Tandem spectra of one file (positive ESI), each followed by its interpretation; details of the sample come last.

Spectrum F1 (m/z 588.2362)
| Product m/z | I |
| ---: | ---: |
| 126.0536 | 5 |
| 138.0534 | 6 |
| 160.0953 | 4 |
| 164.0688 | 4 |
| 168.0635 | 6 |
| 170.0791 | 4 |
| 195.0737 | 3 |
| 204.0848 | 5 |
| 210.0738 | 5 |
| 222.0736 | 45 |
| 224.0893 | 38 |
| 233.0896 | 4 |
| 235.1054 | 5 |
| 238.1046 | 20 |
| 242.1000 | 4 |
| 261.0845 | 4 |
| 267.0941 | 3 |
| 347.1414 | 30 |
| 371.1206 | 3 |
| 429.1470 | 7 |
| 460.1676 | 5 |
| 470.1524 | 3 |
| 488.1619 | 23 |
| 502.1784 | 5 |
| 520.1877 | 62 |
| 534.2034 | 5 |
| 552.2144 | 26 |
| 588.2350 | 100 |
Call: Losses from the precursor: 2 H2O to 552.2144. Fragments with one fitting formula: 170.0791 C8H12NO3+, 168.0635 C8H10NO3+, 160.0953 C7H14NO3+, 138.0534 C7H8NO2+, 126.0536 C6H8NO2+. Tentative formulas, best first: C26H42N3O8S2+, score 0.09. Elutes at 1.7 min.

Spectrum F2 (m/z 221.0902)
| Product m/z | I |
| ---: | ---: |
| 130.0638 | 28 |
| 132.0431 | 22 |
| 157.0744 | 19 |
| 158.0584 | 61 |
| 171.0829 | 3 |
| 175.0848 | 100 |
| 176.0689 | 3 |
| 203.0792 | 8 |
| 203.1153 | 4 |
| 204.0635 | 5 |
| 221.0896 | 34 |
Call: Losses from the precursor: CH2O2 to 175.0848, CH2O2 + H2O to 157.0744. Peaks explained: 175.0848 C10H11N2O+, 158.0584 C10H8NO+. Tentatively Oxindolylalanine, NC(CC1C(=O)Nc2ccccc21)C(=O)O (C11H12N2O3, [M+H]+). Confidence 0.64. Elutes at 1.6 min.
Structure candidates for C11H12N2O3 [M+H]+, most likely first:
Oxindolylalanine, NC(CC1C(=O)Nc2ccccc21)C(=O)O: 0.64
O=C(O)C1CC2c3ccccc3NOC2N1: 0.04
2-(3-amino-2-oxo-3,4-dihydro-1H-quinolin-4-yl)acetic acid, NC1C(=O)Nc2ccccc2C1CC(=O)O: 0.04
O=C(O)C1CC2(O)c3ccccc3NC2N1: 0.03
not listed: 0.25

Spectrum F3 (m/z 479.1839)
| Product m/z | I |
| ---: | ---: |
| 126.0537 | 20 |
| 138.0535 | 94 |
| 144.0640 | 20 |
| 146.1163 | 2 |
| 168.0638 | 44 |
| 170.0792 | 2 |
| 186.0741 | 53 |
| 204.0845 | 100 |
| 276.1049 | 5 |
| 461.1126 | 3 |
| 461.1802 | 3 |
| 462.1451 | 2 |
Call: Fragment formulas: 204.0845 C8H14NO5+, 186.0741 C8H12NO4+, 138.0535 C7H8NO2+. Likely (NAG)(NAM)-None, CC(=O)NC1C(OC2C(CO)OC(O)C(NC(C)=O)C2OC(C)C(=O)O)OC(CO)C(O)C1O or a close isomer (C19H32N2O13, [M+H-H2O]+). Confidence 0.81. Elutes at 1.5 min.
Structure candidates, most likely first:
(NAG)(NAM)-None, CC(=O)NC1C(OC2C(CO)OC(O)C(NC(C)=O)C2OC(C)C(=O)O)OC(CO)C(O)C1O as [M+H-H2O]+: 0.40
(NAG)(anNAM)-None, CC(=O)NC1C(OC2C3COC(O3)C(NC(C)=O)C2OC(C)C(=O)O)OC(CO)C(O)C1O as [M+H]+: 0.07
beta-MurNAc-(1->4)-GlcpNAc, CC(=O)NC1C(O)OC(CO)C(OC2OC(CO)C(O)C(OC(C)C(=O)O)C2NC(C)=O)C1O as [M+H-H2O]+: 0.07
CC(=O)NC1C(OC(=O)C(C)OC2C(O)C(CO)OC(O)C2NC(C)=O)OC(CO)C(O)C1O as [M+H-H2O]+: 0.03
not listed: 0.43

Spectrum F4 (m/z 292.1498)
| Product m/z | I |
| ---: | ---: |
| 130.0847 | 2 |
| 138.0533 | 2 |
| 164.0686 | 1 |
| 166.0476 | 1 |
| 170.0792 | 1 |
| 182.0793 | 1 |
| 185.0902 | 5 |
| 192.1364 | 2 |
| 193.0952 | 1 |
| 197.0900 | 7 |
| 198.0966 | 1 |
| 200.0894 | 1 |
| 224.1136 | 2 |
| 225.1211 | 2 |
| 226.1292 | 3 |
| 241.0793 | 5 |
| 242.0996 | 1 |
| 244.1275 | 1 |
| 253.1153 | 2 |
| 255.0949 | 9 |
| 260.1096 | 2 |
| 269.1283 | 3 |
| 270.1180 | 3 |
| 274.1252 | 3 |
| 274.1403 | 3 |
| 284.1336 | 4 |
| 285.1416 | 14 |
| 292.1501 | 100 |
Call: Fragments with one fitting formula: 170.0792 C8H12NO3+, 138.0533 C7H8NO2+, 130.0847 C6H12NO2+. Elutes at 1.4 min.

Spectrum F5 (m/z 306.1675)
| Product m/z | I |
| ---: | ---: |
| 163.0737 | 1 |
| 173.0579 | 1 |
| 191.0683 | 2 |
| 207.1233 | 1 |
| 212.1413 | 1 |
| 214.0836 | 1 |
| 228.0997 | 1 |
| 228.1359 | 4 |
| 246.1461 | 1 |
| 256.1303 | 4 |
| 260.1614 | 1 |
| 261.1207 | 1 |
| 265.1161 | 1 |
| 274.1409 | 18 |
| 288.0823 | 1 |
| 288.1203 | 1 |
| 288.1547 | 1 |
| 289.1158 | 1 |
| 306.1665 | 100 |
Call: Losses from the precursor: CH4O to 274.1409. Tentatively COC1CC=C2CCN3CCCC4(O)COC(=O)C=C4C23C1 (C17H23NO4, [M+H]+). Confidence 0.67. Elutes at 1.9 min.
Structure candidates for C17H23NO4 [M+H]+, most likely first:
COC1CC=C2CCN3CCCC4(O)COC(=O)C=C4C23C1: 0.67
not listed: 0.33

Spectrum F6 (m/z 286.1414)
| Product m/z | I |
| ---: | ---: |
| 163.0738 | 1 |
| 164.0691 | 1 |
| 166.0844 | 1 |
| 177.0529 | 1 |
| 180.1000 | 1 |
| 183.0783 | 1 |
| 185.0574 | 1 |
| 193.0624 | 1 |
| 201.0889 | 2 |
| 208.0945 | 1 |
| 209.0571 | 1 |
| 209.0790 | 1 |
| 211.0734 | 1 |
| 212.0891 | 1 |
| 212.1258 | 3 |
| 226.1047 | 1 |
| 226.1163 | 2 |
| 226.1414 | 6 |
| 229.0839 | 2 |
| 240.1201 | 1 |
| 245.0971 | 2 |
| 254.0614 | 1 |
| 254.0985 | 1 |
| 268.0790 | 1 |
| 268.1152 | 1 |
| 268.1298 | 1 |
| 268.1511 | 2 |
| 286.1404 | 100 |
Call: Losses from the precursor: H2O to 268.1298. C17H20NO3+; most likely C17H19NO3 as [M+H]+. No structure assigned. Elutes at 1.5 min.

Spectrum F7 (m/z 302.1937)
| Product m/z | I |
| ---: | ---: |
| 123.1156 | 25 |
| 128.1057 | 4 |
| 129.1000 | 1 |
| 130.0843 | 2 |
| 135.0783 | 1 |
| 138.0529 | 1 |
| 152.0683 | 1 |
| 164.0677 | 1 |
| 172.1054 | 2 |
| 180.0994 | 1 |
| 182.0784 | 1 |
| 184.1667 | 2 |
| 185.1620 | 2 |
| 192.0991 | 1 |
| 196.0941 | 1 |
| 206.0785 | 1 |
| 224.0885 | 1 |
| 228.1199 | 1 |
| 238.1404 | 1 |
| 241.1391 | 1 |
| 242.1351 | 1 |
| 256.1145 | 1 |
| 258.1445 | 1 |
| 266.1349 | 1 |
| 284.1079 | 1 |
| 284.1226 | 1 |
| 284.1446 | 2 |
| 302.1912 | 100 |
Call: Fragments with one fitting formula: 128.1057 C7H14NO+, 123.1156 C9H15+. Tentative formulas, best first: C15H28NO5+, score 0.27. Elutes at 1.8 min.

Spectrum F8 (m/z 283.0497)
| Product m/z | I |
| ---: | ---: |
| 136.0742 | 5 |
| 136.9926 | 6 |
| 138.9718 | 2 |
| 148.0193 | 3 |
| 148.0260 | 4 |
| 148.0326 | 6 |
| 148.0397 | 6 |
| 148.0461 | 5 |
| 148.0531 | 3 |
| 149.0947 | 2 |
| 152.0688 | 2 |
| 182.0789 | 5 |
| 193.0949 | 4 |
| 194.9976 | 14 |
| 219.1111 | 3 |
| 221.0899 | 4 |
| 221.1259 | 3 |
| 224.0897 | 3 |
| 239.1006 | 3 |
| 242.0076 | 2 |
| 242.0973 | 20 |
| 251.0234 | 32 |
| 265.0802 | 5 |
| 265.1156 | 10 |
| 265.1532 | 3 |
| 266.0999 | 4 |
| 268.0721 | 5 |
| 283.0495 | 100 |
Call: Losses from the precursor: CH4O to 251.0234, C6H10O4 to 136.9926. Fragments with one fitting formula: 152.0688 C8H10NO2+, 136.0742 C8H10NO+. Often a marker: 136.0742 (tyrosine immonium); isomers are possible. Elutes at 1.3 min.

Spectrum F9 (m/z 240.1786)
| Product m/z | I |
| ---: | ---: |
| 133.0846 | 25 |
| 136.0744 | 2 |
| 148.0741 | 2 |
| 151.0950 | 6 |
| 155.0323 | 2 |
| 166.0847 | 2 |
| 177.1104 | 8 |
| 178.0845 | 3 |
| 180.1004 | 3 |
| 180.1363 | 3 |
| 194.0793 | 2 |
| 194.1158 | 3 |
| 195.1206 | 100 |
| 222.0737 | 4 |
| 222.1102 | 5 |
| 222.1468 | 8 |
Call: Losses from the precursor: C2H7N to 195.1206. Ion formula probably C10H26NO5+. This spectrum alone may not be enough to confirm it. Confidence 0.55. Elutes at 1.6 min.
Structure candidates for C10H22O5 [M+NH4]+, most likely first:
Tetraglyme, COCCOCCOCCOCCOC: 0.44
not listed: 0.56

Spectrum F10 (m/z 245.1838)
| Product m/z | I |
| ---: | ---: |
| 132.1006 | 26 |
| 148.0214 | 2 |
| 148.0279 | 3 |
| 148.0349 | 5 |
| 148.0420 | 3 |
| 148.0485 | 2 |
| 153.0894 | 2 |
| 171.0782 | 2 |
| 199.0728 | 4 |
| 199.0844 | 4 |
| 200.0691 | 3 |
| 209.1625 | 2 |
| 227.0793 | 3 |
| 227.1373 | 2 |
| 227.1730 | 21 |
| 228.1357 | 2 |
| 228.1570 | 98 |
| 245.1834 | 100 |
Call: Losses from the precursor: NH3 to 228.1570, H2O to 227.1730. The ion is C12H25N2O3+. A better scan would help confirm this. Confidence 0.95. Elutes at 1.9 min.

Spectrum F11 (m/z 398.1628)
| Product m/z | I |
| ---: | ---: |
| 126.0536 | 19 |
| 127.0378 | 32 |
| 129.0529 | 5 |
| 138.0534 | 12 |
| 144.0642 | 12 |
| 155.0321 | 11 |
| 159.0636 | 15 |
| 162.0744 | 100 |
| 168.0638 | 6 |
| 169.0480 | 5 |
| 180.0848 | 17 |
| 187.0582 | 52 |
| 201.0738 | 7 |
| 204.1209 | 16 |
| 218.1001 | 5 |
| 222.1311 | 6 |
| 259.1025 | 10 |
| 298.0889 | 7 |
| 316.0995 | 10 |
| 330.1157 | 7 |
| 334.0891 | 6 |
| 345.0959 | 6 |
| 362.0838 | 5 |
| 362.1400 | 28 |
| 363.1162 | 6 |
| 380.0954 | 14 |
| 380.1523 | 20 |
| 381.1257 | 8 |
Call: Losses from the precursor: H2O to 380.1523. Ion formula probably C15H28NO11+. Confidence 0.64. Elutes at 1.4 min.

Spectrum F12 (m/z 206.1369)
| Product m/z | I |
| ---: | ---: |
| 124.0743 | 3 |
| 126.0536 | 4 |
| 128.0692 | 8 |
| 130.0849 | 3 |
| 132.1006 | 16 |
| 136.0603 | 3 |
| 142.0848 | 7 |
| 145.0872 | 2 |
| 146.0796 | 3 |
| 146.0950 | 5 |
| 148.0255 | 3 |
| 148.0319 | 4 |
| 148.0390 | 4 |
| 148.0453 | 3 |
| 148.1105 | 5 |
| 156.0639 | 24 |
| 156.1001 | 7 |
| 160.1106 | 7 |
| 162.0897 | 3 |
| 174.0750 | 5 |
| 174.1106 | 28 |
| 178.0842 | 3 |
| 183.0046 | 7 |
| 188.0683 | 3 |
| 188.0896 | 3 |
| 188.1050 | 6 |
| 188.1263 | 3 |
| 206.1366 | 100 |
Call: Losses from the precursor: CH4O to 174.1106. C9H20NO4+; most likely C9H19NO4 as [M+H]+. No structure assigned. Elutes at 1.3 min.

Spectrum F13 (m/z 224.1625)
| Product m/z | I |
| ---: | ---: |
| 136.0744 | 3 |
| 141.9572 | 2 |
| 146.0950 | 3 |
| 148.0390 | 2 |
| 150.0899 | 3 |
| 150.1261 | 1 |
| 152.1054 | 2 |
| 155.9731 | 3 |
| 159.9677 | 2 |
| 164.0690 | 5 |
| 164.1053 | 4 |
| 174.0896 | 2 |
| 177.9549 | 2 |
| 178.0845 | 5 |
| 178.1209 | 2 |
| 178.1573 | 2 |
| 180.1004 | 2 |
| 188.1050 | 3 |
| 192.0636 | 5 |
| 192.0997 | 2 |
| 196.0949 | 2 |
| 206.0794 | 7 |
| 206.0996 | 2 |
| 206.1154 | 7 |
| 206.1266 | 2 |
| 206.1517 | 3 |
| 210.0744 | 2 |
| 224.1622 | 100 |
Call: Losses from the precursor: H2O to 206.1517, CH2O2 to 178.1573, C2H6O to 178.1209. Ion formula probably C13H22NO2+. Elutes at 1.8 min.

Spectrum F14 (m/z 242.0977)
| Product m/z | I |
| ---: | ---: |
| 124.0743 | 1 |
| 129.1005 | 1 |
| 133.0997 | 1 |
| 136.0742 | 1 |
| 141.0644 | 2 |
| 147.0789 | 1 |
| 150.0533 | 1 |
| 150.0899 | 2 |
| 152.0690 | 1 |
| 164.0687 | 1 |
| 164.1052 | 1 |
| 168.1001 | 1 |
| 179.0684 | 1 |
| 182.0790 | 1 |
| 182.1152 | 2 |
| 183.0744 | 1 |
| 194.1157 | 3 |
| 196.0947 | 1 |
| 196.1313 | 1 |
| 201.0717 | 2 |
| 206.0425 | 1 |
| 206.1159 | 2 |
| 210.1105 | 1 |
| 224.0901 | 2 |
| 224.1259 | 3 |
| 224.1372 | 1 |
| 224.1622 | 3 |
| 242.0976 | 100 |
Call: The ion is C9H17NNaO5+. Another ion of the same compound would help confirm this. Elutes at 1.5 min.

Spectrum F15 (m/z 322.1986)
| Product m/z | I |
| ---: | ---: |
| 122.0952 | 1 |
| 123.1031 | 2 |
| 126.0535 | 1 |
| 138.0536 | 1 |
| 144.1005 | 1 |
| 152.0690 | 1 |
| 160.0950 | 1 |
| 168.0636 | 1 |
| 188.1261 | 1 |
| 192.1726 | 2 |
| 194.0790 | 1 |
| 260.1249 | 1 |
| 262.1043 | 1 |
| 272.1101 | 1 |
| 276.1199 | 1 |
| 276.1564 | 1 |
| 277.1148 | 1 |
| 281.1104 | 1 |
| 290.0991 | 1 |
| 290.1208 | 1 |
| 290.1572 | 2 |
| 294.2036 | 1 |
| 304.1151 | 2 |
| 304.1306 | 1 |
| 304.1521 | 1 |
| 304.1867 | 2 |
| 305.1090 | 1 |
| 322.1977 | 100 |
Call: Losses from the precursor: H2O to 304.1867, CO to 294.2036, C2H6O to 276.1564. Ion formula probably C18H28NO4+. Confidence 0.69. Elutes at 1.9 min.

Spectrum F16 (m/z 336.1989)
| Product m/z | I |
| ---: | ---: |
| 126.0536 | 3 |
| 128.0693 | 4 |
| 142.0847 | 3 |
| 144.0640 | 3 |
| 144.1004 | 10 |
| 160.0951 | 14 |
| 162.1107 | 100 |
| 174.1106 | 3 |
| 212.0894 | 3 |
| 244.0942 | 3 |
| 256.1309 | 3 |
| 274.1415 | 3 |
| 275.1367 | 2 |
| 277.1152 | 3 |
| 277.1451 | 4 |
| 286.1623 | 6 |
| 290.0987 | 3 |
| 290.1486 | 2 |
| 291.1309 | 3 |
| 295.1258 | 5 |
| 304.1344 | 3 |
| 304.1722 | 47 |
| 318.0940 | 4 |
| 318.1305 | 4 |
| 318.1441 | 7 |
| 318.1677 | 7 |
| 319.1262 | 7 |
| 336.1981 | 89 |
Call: Losses from the precursor: CH4O to 304.1722. Ion formula probably C15H30NO7+. Confidence 0.78. Elutes at 1.7 min.

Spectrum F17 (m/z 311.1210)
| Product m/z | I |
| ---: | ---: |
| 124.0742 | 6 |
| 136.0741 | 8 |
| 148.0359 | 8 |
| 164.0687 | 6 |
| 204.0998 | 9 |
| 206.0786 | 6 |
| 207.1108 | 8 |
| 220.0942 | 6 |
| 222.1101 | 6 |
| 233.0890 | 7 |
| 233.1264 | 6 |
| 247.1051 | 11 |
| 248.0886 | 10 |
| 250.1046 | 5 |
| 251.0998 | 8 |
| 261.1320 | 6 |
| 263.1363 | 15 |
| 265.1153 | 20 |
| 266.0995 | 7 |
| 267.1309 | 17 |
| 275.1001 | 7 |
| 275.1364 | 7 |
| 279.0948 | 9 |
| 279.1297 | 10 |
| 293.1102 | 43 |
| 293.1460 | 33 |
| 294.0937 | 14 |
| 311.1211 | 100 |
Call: Losses from the precursor: NH3 to 294.0937, H2O to 293.1102, CO2 to 267.1309, CH2O2 to 265.1153. Main product ions: 293.1102 C14H17N2O5+, 265.1153 C13H17N2O4+. C14H19N2O6+; most likely C14H18N2O6 as [M+H]+. No structure assigned. Confidence 0.73. Elutes at 1.8 min.

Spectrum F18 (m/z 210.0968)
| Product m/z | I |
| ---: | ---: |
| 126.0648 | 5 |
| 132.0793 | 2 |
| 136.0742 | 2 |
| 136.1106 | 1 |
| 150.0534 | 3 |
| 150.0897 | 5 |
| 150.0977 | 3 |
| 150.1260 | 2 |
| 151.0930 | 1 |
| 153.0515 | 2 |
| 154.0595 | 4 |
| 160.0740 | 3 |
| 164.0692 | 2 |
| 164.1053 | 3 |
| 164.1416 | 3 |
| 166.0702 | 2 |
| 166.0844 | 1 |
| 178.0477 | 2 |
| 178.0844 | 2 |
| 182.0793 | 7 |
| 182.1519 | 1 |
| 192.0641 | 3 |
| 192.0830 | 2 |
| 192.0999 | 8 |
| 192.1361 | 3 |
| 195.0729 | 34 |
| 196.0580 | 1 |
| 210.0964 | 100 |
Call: Fragment formulas: 166.0702 C6H8N5O+, 154.0595 C6H8N3O2+, 126.0648 C5H8N3O+. C8H12N5O2+; most likely C8H11N5O2 as [M+H]+. No structure assigned. Confidence 0.83. Elutes at 1.5 min.
Structure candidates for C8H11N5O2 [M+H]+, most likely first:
8-Aminocaffeine, Cn1c(=O)c2c(nc(N)n2C)n(C)c1=O: 0.07
8-hydroxy-6-imino-1,3,9-trimethylpurin-2-one, Cn1c(=N)c2nc(O)n(C)c2n(C)c1=O: 0.05
2-amino-6-methoxy-7,9-dimethylpurin-8-one, COc1nc(N)nc2c1n(C)c(=O)n2C: 0.04
not listed: 0.84

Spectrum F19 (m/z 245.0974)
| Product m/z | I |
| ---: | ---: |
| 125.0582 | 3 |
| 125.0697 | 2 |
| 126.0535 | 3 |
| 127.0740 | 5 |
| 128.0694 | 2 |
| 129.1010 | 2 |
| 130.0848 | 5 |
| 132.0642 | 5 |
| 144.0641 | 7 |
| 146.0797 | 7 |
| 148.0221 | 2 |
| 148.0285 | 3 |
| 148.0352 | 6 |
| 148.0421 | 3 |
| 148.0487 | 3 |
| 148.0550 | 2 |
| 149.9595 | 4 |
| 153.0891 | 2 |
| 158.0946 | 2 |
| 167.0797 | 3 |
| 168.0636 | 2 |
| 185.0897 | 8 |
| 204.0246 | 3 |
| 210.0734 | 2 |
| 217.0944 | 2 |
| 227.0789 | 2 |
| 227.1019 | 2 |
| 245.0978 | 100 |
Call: Fragments with one fitting formula: 168.0636 C8H10NO3+, 167.0797 C8H11N2O2+, 148.0487 C7H6N3O+. Elutes at 1.4 min.

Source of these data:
Listed for the study as a whole: Synechococcus, environmental samples
MS platform: Orbitrap Fusion
Study design: Interlaboratory comparison of LC-MS analysis of marine dissolved organic matter and algal extracts. Samples include an algal extract, a marine DOM sample and dilutions of the algal extract in the marine DOM matrix, measured in positive mode.
Preparation in this study: Solid-phase extraction (PPL) of marine DOM; LC-MS/MS in positive mode on an Orbitrap Fusion.
Material: algal extract diluted in marine DOM
Method: positive mode MS2, Orbitrap Fusion
Project: DOM Interlab-LCMS 2021 - lab20
Tags: DOM, Inter-Lab study
